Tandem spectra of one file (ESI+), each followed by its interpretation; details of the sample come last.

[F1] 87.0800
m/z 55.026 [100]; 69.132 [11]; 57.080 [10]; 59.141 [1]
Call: Ion formula probably C5H11O+. A better scan would help confirm this. Some main peaks are unassigned, so the spectrum may be mixed. Retention time: 12.4 min.

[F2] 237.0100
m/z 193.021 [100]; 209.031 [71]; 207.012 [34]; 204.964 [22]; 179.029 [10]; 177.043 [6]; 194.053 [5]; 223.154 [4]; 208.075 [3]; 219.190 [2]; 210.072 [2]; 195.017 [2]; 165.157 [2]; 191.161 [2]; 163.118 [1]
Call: Likely inorganic or metal-containing ion. A better scan would help confirm this. Estimated probability 0.71. Retention time: 12.6 min.

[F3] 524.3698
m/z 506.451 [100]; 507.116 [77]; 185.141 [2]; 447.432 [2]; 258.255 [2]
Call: Ion formula probably C26H55NO7P+. A better scan would help confirm this. Some main peaks are unassigned, so the spectrum may be mixed. Retention time: 12.7 min.

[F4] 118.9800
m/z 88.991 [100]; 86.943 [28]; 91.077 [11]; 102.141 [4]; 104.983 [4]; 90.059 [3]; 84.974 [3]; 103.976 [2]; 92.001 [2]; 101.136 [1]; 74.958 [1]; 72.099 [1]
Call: Likely inorganic or metal-containing ion. A better scan would help confirm this. Estimated probability 0.78. Retention time: 12.9 min.

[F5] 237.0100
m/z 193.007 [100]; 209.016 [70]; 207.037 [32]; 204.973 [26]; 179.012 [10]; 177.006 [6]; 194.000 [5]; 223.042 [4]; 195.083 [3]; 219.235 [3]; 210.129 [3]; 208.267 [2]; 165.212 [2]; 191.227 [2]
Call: Reads as iron adduct ion (FeC6H15NO3S+). Estimated probability 0.53. Retention time: 13.0 min.

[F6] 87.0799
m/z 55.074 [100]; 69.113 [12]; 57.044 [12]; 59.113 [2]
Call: Ion formula probably C5H11O+. A better scan would help confirm this. Some main peaks are unassigned, so the spectrum may be mixed. Retention time: 13.3 min.

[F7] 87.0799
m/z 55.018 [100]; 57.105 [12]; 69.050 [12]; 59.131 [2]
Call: Ion formula C5H11O+; adduct and structure open. A better scan would help confirm this. Some main peaks are unassigned, so the spectrum may be mixed. Retention time: 13.4 min.

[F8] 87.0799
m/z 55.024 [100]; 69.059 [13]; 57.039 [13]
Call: Ion formula probably C5H11O+. A better scan would help confirm this. Some main peaks are unassigned, so the spectrum may be mixed. Retention time: 13.4 min.

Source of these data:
Species: Homo sapiens
Acquired on: LTQ Orbitrap Velos (Thermo Scientific)
Material: maternal plasma
Study: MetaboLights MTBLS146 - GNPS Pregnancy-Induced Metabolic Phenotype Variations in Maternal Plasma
Tags: Homo sapiens
